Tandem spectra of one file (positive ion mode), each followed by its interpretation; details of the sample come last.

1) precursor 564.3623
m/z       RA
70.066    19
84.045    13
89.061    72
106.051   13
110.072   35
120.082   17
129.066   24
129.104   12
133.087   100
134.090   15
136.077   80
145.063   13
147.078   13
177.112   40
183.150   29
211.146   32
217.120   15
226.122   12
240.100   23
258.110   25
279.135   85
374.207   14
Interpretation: Ion formula C24H54NO13+; adduct and structure open. A better scan would help confirm this. RT 212 s.
Assigned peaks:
- 374.207 C14H32NO10+
- 226.122 C15H16NO+
- 177.112 C8H17O4+
- 133.087 C6H13O3+
- 89.061 C4H9O2+

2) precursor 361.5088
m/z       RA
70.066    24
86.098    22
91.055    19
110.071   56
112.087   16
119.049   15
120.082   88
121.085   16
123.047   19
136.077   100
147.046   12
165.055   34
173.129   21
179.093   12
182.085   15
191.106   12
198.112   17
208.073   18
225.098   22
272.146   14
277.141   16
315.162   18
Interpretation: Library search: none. Formula: undetermined. Small ions: 120.082 C8H10N+, 91.055 C7H7+, 86.098 C5H12N+, 70.066 C4H8N+. RT 214 s.

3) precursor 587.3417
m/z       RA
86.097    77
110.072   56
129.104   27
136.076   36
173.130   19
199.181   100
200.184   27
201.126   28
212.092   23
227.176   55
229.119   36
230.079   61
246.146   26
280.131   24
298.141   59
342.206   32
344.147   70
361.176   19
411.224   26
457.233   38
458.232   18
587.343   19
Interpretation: C26H47N6O9+; most likely C26H46N6O9 as [M+H]+. No structure assigned. RT 216 s.
Assigned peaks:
- 587.343 precursor
- 458.232 C24H32N3O6+
- 361.176 C14H25N4O7+
- 344.147 C14H22N3O7+
- 342.206 C16H28N3O5+
- 298.141 C13H20N3O5+
- 246.146 C10H20N3O4+
- 230.079 C8H12N3O5+
- 227.176 C12H23N2O2+
- 199.181 C11H23N2O+
- 173.130 C8H17N2O2+
- 136.076 C8H10NO+
- 129.104 C6H13N2O+
- 110.072 C5H8N3+
- 86.097 C5H12N+

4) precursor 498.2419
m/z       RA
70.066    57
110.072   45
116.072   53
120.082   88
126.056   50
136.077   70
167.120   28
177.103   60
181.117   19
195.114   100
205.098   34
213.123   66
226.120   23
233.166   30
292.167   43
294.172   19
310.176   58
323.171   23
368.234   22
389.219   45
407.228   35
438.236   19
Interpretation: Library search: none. Formula: undetermined. Small ions: 167.120 C9H15N2O+, 116.072 C5H10NO2+, 70.066 C4H8N+. RT 216 s.

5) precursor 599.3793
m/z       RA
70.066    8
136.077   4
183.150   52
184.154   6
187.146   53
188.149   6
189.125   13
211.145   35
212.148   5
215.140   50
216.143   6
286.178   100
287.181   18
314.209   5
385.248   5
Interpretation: C28H51N6O8+; most likely C28H50N6O8 as [M+H]+. No structure assigned. RT 220 s.
Assigned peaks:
- 385.248 C18H33N4O5+
- 215.140 C10H19N2O3+
- 211.145 C11H19N2O2+
- 189.125 C8H17N2O3+
- 187.146 C9H19N2O2+
- 183.150 C10H19N2O+
- 70.066 C4H8N+

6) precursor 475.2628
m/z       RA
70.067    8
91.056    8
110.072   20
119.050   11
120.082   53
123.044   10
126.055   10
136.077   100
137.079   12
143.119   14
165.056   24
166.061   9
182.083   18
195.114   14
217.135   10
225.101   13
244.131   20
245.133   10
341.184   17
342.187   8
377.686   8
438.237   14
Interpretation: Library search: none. Ranked ion formulas (unconfirmed): C26H39N2O4S+ (score 0.14, explains 96%). Small ions: 120.082 C8H10N+, 70.067 C4H8N+. RT 219 s.

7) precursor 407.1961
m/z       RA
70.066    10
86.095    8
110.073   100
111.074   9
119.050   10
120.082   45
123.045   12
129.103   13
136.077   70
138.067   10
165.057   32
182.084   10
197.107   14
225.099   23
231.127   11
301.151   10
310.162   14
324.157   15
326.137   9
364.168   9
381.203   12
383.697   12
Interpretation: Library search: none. Ranked ion formulas (unconfirmed): C24H27N2O4+ (score 0.80, explains 85%). If right, neutral C24H26N2O4, [M+H]+. Assuming C24H27N2O4+: fragments: 326.137 C19H20NO4+, 324.157 C20H22NO3+, 310.162 C23H20N+, 197.107 C13H13N2+, 136.077 C8H10NO+, 129.103 C6H13N2O+, 123.045 C7H7O2+, 120.082 C8H10N+, 119.050 C8H7O+, 86.095 C5H12N+, 70.066 C4H8N+. RT 213 s.

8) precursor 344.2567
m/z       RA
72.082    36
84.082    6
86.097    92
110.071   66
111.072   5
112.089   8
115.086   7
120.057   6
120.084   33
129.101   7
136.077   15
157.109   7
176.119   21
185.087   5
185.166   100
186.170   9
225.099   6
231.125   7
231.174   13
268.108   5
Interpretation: C17H34N3O4+; most likely C17H33N3O4 as [M+H]+. No structure assigned. A better scan would help confirm this. RT 209 s.
Assigned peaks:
- 231.174 C16H23O+
- 185.166 C10H21N2O+
- 176.119 C10H14N3+
- 136.077 C8H10NO+
- 129.101 C6H13N2O+
- 115.086 C5H11N2O+
- 110.071 C5H8N3+
- 86.097 C5H12N+
- 84.082 C5H10N+
- 72.082 C4H10N+

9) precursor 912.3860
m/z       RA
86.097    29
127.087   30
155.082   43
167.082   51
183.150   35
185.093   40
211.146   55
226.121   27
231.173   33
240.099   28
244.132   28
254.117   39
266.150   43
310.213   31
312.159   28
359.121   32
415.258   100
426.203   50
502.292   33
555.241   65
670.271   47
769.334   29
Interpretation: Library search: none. Formula: undetermined. Small ions: 86.097 C5H12N+. RT 221 s.

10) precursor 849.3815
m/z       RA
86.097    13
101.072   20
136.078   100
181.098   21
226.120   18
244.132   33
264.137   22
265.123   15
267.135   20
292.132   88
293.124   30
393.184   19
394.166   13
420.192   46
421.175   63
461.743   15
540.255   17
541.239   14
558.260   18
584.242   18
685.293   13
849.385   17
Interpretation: C41H53N8O12+; most likely C41H52N8O12 as [M+H]+. No structure assigned. Likely class: Polypeptides. A better scan would help confirm this. RT 210 s.
Chance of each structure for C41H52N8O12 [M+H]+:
- 15% CC(O)C(NC(=O)C(Cc1ccc(O)cc1)NC(=O)C(CCC(N)=O)NC(=O)C(CCC(N)=O)NC(=O)C(N)Cc1ccc(O)cc1)C(=O)NC(Cc1ccccc1)C(=O)O (in silico)
- 85% none of these
Assigned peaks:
- 849.385 precursor
- 226.120 C10H16N3O3+
- 181.098 C9H13N2O2+
- 101.072 C4H9N2O+
- 86.097 C5H12N+

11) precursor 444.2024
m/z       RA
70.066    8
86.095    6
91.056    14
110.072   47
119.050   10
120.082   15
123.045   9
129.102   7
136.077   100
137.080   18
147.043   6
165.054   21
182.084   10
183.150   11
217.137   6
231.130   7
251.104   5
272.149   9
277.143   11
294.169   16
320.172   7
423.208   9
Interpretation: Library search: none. Formula: undetermined. Small ions: 120.082 C8H10N+, 86.095 C5H12N+, 70.066 C4H8N+. RT 223 s.

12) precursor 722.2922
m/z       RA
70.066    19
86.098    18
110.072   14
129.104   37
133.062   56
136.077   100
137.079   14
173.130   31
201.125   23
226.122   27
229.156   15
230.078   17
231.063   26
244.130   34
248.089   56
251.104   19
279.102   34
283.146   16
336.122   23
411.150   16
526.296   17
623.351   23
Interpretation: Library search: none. Formula: undetermined. Small ions: 86.098 C5H12N+, 70.066 C4H8N+. RT 209 s.

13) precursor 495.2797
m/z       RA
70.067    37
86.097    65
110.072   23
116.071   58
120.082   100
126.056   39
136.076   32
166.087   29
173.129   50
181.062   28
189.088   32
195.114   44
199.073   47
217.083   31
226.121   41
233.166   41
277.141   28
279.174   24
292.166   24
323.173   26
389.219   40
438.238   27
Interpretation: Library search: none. Formula: undetermined. Small ions: 120.082 C8H10N+, 116.071 C5H10NO2+, 86.097 C5H12N+, 70.067 C4H8N+. RT 212 s.

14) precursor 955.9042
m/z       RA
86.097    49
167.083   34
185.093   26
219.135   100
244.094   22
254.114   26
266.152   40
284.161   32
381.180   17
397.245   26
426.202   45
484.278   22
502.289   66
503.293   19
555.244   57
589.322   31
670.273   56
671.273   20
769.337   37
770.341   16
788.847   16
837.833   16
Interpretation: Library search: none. Formula: undetermined. Small ions: 86.097 C5H12N+. RT 210 s.

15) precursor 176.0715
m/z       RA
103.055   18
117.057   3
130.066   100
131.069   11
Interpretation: [M+H]+ of C10H9NO2, probably Indole-3-acetic acid, O=C(O)Cc1c[nH]c2ccccc12. Likely class: Indoles and derivatives. RT 218 s.
Chance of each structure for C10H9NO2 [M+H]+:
- 71% Indole-3-acetic acid, O=C(O)Cc1c[nH]c2ccccc12
- 29% none of these
Assigned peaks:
- 130.066 C9H8N+ indolylmethyl (quinolinium)
- 103.055 C8H7+ (loss of C2H3NO2)

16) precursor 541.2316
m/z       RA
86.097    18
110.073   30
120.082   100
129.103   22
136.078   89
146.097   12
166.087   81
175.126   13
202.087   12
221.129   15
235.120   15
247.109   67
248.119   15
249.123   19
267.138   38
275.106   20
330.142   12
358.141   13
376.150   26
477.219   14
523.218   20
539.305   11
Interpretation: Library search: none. Formula: undetermined. Mass differences fit CH2O2 + H2O to 477.219. Small ions: 146.097 C10H12N+, 120.082 C8H10N+, 86.097 C5H12N+. RT 222 s.

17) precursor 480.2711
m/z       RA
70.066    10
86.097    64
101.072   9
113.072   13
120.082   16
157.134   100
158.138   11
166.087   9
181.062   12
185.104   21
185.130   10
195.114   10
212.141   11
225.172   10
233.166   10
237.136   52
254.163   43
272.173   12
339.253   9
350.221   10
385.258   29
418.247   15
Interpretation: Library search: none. Formula: undetermined. Small ions: 120.082 C8H10N+, 113.072 C5H9N2O+, 101.072 C4H9N2O+, 86.097 C5H12N+, 70.066 C4H8N+. RT 215 s.

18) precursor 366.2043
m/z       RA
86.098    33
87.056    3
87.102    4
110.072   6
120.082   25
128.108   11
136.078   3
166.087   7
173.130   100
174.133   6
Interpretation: [M+H]+ of C18H27N3O5; a weak lead is Ser-Leu-Phe, CC(C)CC(NC(=O)C(N)CO)C(=O)NC(Cc1ccccc1)C(=O)O or something close to it. RT 210 s.
Chance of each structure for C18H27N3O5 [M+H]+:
- 26% Ser-Leu-Phe, CC(C)CC(NC(=O)C(N)CO)C(=O)NC(Cc1ccccc1)C(=O)O
- 7% Ser-Ile-Phe, CCC(C)C(NC(=O)C(N)CO)C(=O)NC(Cc1ccccc1)C(=O)O
- 67% none of these
Assigned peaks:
- 173.130 C8H17N2O2+
- 166.087 C9H12NO2+
- 128.108 C7H14NO+
- 120.082 C8H10N+
- 110.072 C5H8N3+
- 86.098 C5H12N+

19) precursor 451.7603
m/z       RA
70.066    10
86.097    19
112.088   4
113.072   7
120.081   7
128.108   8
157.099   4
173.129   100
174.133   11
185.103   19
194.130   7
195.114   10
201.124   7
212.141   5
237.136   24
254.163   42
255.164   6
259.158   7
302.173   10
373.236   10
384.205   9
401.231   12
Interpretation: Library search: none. Formula: undetermined. Small ions: 120.081 C8H10N+, 113.072 C5H9N2O+, 86.097 C5H12N+, 70.066 C4H8N+. RT 223 s.

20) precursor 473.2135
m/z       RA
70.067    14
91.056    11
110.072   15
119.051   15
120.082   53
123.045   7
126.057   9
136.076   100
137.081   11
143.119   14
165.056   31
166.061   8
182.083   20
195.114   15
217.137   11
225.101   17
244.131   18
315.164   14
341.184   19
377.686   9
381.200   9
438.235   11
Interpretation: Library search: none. Formula: undetermined. Small ions: 126.057 C6H8NO2+, 120.082 C8H10N+, 70.067 C4H8N+. RT 220 s.

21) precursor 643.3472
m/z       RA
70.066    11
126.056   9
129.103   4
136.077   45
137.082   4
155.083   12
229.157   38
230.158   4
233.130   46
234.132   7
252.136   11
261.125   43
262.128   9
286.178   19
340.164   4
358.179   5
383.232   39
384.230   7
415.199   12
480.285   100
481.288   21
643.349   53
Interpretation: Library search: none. Ranked ion formulas (unconfirmed): C37H47N4O6+ (score 0.10, explains 98%). Small ions: 70.066 C4H8N+. RT 209 s.

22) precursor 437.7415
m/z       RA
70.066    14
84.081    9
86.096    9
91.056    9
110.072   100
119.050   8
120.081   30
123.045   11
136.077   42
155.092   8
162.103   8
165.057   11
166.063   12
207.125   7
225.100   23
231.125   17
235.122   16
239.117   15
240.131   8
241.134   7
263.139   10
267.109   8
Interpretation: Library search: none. Formula: undetermined. Small ions: 120.081 C8H10N+, 86.096 C5H12N+, 84.081 C5H10N+, 70.066 C4H8N+. RT 221 s.

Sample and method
Species: Homo sapiens
Instrument: maXis
Sample: extract: methanol; material: saliva; time: time point 7
Data set: SEED - Saliva Metabolomics
Accession: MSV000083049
